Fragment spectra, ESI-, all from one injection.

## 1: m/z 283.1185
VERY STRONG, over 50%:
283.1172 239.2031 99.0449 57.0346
Ion formula C14H19O6-; adduct and structure open. This scan alone may not settle the call. The spectrum may be mixed. Retention time: 229 s. CE 30.
Peak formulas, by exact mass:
m/z 283.1172 precursor
m/z 99.0449 C5H7O2-
m/z 57.0346 C3H5O-

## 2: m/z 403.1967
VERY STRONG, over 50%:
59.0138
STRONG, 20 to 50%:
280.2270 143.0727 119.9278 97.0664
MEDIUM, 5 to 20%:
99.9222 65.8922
Ion formula C19H31O9-; adduct and structure open. This scan alone may not settle the call. The spectrum may be mixed. Retention time: 229 s. CE 30.
Peak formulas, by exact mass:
m/z 97.0664 C6H9O-
m/z 59.0138 C2H3O2-

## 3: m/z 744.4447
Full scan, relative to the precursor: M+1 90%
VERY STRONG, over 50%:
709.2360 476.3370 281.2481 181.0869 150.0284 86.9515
Probably PC 30:4;O3, C38H68NO11P, as [M-H]-. This scan alone may not settle the call. Retention time: 229 s. CE 30.
Peak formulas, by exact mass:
m/z 476.3370 C28H46NO5-
m/z 281.2481 C18H33O2-
m/z 181.0869 C10H13O3-

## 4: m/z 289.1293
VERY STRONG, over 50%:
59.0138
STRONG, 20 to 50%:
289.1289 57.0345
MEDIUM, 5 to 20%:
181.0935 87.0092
Best ion formula, uncertain: C13H21O7-. The spectrum may be mixed. Retention time: 229 s. CE 30.
Peak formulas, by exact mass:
m/z 289.1289 precursor
m/z 87.0092 C3H3O3-
m/z 59.0138 C2H3O2-
m/z 57.0345 C3H5O-

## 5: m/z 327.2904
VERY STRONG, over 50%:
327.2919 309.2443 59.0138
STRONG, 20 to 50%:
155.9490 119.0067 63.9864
Ion formula C20H39O3-; adduct and structure open. This scan alone may not settle the call. The spectrum may be mixed. Retention time: 229 s. CE 30.

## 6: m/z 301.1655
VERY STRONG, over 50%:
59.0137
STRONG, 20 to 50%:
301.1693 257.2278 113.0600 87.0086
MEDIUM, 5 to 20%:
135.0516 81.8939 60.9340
Best ion formula, uncertain: C15H25O6-. The spectrum may be mixed. Retention time: 229 s. CE 30.
Peak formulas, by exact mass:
m/z 113.0600 C6H9O2-
m/z 87.0086 C3H3O3-
m/z 59.0137 C2H3O2-

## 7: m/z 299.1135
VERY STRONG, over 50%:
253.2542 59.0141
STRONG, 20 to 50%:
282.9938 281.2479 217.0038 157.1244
Ion formula C14H19O7-; adduct and structure open. This scan alone may not settle the call. The spectrum may be mixed. Retention time: 229 s. CE 30.

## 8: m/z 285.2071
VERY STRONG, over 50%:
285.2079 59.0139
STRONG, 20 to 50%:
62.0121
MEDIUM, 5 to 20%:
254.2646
Best ion formula, uncertain: C16H29O4-. The spectrum may be mixed. Retention time: 229 s. CE 30.
Peak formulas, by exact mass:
m/z 285.2079 precursor
m/z 59.0139 C2H3O2-

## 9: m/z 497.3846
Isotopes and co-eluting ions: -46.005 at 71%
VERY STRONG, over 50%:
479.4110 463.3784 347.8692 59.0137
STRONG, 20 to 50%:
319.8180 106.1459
Best ion formula, uncertain: C29H53O6-. This ion alone may not settle the call. Retention time: 229 s. CE 30.

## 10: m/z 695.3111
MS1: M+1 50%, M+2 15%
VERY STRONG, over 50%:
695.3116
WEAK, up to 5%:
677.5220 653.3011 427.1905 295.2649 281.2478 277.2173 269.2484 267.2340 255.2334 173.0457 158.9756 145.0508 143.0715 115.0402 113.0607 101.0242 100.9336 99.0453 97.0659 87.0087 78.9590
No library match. Formula: undetermined. Neutral losses: C2H2O to 653.3011. Retention time: 230 s. CE 30.

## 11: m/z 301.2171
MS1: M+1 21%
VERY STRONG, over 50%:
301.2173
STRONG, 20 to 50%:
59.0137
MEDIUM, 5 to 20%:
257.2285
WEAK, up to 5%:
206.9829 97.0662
Likely formula C20H30O2 ([M-H]-, ion C20H29O2-). Retention time: 230 s. CE 30.
Peak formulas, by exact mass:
m/z 301.2173 precursor
m/z 97.0662 C6H9O-
m/z 59.0137 C2H3O2-

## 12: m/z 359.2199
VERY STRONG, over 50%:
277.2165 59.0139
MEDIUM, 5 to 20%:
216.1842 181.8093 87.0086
Best ion formula, uncertain: C20H32NaO4-. This ion alone may not settle the call. The spectrum may be mixed. Retention time: 230 s. CE 30.
Peak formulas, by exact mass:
m/z 277.2165 C18H29O2- (loss of C2H3NaO2)
m/z 87.0086 C3H3O3-
m/z 59.0139 C2H3O2-

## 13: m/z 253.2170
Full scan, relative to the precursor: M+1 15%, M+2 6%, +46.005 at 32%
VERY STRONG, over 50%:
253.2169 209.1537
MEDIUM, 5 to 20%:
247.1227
Ion formula C16H29O2-; adduct and structure open. This scan alone may not settle the call. Retention time: 230 s. CE 30.
Peak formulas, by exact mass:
m/z 253.2169 precursor
m/z 209.1537 C13H21O2- (loss of C3H8)

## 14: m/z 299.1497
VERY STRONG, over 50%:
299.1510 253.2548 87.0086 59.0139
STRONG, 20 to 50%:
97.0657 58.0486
Best ion formula, uncertain: C15H23O6-. The spectrum may be mixed. Retention time: 230 s. CE 30.
Peak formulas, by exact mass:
m/z 299.1510 precursor
m/z 97.0657 C6H9O-
m/z 87.0086 C3H3O3-
m/z 59.0139 C2H3O2-

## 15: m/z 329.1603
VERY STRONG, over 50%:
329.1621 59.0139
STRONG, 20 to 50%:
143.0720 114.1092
Best ion formula, uncertain: C16H25O7-. The spectrum may be mixed. Retention time: 230 s. CE 30.
Peak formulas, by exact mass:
m/z 329.1621 precursor
m/z 143.0720 C7H11O3-
m/z 59.0139 C2H3O2-

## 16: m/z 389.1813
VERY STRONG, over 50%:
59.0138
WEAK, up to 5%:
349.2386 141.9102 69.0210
Best ion formula, uncertain: C18H29O9-. The spectrum may be mixed. Retention time: 230 s. CE 30.
Peak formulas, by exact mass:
m/z 59.0138 C2H3O2-

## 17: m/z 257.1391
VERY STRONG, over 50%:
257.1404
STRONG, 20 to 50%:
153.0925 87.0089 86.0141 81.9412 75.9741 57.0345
Best ion formula, uncertain: C13H21O5-. The spectrum may be mixed. Retention time: 231 s. CE 30.
Peak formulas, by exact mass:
m/z 257.1404 precursor
m/z 153.0925 C9H13O2-
m/z 87.0089 C3H3O3-
m/z 57.0345 C3H5O-

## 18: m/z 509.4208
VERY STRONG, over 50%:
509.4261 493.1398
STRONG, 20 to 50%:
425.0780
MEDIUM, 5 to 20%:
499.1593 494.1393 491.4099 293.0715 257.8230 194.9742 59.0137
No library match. Formula: undetermined. The spectrum may be mixed. Retention time: 231 s. CE 30.

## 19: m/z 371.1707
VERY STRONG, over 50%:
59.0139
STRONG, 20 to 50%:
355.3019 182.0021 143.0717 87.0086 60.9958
Best ion formula, uncertain: C18H27O8-. This scan alone may not settle the call. The spectrum may be mixed. Retention time: 231 s. CE 30.
Peak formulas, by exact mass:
m/z 143.0717 C7H11O3-
m/z 87.0086 C3H3O3-
m/z 59.0139 C2H3O2-

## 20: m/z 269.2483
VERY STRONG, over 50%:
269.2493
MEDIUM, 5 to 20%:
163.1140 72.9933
Best ion formula, uncertain: C17H33O2-. This scan alone may not settle the call. The spectrum may be mixed. Retention time: 231 s. CE 30.

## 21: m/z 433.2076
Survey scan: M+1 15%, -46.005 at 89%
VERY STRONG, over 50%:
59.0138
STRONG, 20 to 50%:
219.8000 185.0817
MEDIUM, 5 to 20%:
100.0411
Best ion formula, uncertain: C20H33O10-. Retention time: 231 s. CE 30.
Peak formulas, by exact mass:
m/z 185.0817 C9H13O4-
m/z 59.0138 C2H3O2-

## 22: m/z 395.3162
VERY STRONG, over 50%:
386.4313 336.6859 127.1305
Best ion formula, uncertain: C24H43O4-. This scan alone may not settle the call. The spectrum may be mixed. Retention time: 232 s. CE 30.

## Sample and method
Species: Caenorhabditis elegans
Acquired on: Thermo Orbitrap ID-X Tribrid
Study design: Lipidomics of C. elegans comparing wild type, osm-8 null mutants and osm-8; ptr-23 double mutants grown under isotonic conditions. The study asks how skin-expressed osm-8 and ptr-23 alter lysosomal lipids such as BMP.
This injection: material: whole worms (day 1 adults); genotype: wild type; method: negative mode lipidomics, C18; time: day 1 adult; medium: NGM plates with OP50, 51 mM NaCl
Dataset: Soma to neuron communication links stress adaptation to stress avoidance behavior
